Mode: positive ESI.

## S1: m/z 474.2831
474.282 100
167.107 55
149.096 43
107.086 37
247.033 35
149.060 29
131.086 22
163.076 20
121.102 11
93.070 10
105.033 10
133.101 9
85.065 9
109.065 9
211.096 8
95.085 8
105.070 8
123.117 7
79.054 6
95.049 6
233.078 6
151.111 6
Low-mass fragments fit 167.107 C10H15O2+, 151.111 C10H15O+, 149.096 C10H13O+, 133.101 C10H13+, 131.086 C10H11+, 123.117 C9H15+, 109.065 C7H9O+, 107.086 C8H11+, 105.070 C8H9+, 95.085 C7H11+, 95.049 C6H7O+, 93.070 C7H9+, 85.065 C5H9O+, 79.054 C6H7+. Tentative formulas, best first: C20H45NO9P+, score 0.13. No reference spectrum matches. RT = 615 s

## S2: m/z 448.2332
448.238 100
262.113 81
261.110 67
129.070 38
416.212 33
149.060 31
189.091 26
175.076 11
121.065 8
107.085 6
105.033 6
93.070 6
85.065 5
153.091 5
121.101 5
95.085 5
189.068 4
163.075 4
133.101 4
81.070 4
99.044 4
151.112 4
Low-mass fragments fit 129.070 C10H9+, 121.101 C9H13+, 121.065 C8H9O+, 107.085 C8H11+, 95.085 C7H11+, 93.070 C7H9+, 85.065 C5H9O+. No confident formula. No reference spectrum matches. RT = 615 s

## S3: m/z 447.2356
447.235 100 C23H36NaO7+ (precursor)
233.079 78 C11H14NaO4+
261.110 61 C13H18NaO4+ (loss of C10H18O3)
415.209 37 C22H32NaO6+ (loss of CH4O)
Ion C23H36NaO7+, likely [M+Na]+ of C23H36O7; structure open. Confidence 0.85. RT = 613 s

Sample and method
Source given for the study: environmental samples
Mass spectrometer: Q Exactive
Setting: coral reef
Material: reef water dissolved organic matter
Data set: Moorea2021 Diel PearlJam Recharge
Tags: Coral reefs, DOM
